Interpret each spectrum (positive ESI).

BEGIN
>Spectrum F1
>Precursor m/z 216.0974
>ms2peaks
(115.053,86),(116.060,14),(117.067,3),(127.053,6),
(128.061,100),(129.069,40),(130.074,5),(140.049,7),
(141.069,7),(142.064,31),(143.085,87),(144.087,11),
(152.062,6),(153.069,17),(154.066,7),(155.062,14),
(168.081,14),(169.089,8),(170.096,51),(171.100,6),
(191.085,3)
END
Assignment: Likely formula C13H13NO2 ([M+H]+, ion C13H14NO2+). Observed at 7.0 min.
Peak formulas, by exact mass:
- 115.053 = C9H7+
- 127.053 = C10H7+ (C3H7NO2 lost)
- 129.069 = C10H9+ (C3H5NO2 lost)
- 140.049 = C10H6N+ (C3H8O2 lost)
- 141.069 = C11H9+ (C2H5NO2 lost)
- 142.064 = C10H8N+ (C3H6O2 lost)
- 143.085 = C11H11+ (C2H3NO2 lost)
- 153.069 = C12H9+ (CH5NO2 lost)
- 154.066 = C11H8N+ (C2H6O2 lost)
- 168.081 = C12H10N+ (CH4O2 lost)
- 170.096 = C12H12N+ (CH2O2 lost)

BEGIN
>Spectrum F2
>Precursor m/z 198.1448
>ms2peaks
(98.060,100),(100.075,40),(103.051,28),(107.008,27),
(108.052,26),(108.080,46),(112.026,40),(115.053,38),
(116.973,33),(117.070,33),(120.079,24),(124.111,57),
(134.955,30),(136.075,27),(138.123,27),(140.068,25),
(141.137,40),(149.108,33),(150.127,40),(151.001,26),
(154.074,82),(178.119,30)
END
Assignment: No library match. No confident formula. Neutral losses: C2H4O2 to 138.123. Low-mass fragments fit 141.137 C8H17N2+. Observed at 7.3 min.

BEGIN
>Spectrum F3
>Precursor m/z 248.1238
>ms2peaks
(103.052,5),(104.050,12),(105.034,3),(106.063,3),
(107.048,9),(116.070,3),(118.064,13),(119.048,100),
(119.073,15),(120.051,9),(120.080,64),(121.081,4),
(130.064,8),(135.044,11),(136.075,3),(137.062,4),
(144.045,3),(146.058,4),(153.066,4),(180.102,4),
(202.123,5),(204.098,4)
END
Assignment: Ion formula probably C14H18NO3+. This ion alone may not settle the call. Observed at 7.4 min.
Peak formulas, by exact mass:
- 103.052 = C8H7+
- 104.050 = C7H6N+
- 107.048 = C7H7O+
- 118.064 = C8H8N+
- 119.048 = C8H7O+
- 130.064 = C9H8N+
- 135.044 = C8H7O2+
- 146.058 = C9H8NO+
- 202.123 = C13H16NO+ (CH2O2 lost)

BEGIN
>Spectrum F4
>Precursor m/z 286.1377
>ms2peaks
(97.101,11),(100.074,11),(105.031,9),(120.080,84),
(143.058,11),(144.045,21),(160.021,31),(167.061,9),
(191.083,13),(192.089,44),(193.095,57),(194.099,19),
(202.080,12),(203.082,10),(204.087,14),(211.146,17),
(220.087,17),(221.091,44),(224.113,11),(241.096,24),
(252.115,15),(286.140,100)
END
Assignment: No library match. Tentative formulas, best first: C12H20N3O5+ 0.23. Low-mass fragments fit 97.101 C7H13+. Observed at 7.5 min.

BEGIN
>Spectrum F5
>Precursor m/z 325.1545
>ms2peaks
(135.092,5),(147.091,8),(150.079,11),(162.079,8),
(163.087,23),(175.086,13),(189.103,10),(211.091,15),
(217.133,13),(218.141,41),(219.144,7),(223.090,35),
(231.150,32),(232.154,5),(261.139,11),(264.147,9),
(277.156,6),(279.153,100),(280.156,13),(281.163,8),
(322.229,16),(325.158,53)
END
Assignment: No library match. Tentative formulas, best first: C16H25N2O3S+ 0.38. Neutral losses: CH2O2 + H2O to 261.139. Observed at 7.7 min.

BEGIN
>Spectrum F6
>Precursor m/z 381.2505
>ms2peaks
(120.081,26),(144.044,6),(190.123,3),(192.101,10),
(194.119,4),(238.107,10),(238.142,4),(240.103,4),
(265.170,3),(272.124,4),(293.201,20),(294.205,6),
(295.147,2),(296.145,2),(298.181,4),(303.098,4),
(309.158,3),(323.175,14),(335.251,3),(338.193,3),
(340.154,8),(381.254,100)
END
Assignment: Ion formula probably C24H33N2O2+. Observed at 7.7 min.
Peak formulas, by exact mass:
- 144.044 = C9H6NO+
- 190.123 = C12H16NO+
- 192.101 = C11H14NO2+
- 265.170 = C18H21N2+
- 293.201 = C20H25N2+ (C4H8O2 lost)
- 298.181 = C19H24NO2+ (C5H9N lost)
- 309.158 = C19H21N2O2+ (C5H12 lost)
- 323.175 = C20H23N2O2+ (C4H10 lost)
- 381.254 = C24H33N2O2+ (precursor)

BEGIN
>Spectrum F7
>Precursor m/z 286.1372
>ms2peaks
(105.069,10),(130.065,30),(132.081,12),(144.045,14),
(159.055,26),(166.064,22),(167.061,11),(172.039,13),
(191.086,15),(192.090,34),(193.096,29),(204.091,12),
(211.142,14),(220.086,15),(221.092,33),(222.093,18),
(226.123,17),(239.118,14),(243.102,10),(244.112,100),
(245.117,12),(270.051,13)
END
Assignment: Ion formula probably C15H21NNaO3+. This ion alone may not settle the call. Observed at 7.8 min.
Peak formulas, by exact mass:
- 105.069 = C8H9+
- 130.065 = C9H8N+
- 132.081 = C9H10N+
- 144.045 = C9H6NO+
- 191.086 = C15H11+ (H10NNaO3 lost)
- 226.123 = C15H16NO+ (H5NaO2 lost)

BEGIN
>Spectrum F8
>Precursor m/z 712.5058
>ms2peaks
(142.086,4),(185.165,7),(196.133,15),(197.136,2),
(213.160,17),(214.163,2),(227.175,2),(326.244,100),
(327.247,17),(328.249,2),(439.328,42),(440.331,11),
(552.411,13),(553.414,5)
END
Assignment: [M+H]+ of C39H65N7O5; a weak lead is Rhabdopeptide J, CNC(C(=O)NC(C(=O)N(C)C(C(=O)N(C)C(C(=O)N(C)C(C(=O)NCCc1c[nH]c2ccccc12)C(C)C)C(C)C)C(C)C)C(C)C)C(C)C or something close to it. Likely class: Carboxylic acids and derivatives. Observed at 7.8 min.
Structure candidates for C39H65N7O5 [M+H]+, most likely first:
- Rhabdopeptide J, CNC(C(=O)NC(C(=O)N(C)C(C(=O)N(C)C(C(=O)N(C)C(C(=O)NCCc1c[nH]c2ccccc12)C(C)C)C(C)C)C(C)C)C(C)C)C(C)C 0.37
- CC(C)C(N)C(=O)N(C)C(C(=O)N(C)C(C(=O)N(C)C(C(=O)N(C)C(C(=O)NCCc1c[nH]c2ccccc12)C(C)C)C(C)C)C(C)C)C(C)C (in silico) 0.03
- not listed 0.60
Peak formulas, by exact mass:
- 185.165 = C10H21N2O+
- 196.133 = C11H18NO2+
- 213.160 = C11H21N2O2+

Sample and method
Organism: Photorhabdus or Xenorhabdus
Mass spectrometer: impact
Preparation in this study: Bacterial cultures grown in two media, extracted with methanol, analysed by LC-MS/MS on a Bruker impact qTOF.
Method: Bruker impact qTOF LC-MS/MS
Extract: methanol
Material: bacterial culture extract
Title: PhotoXeno Thai screen
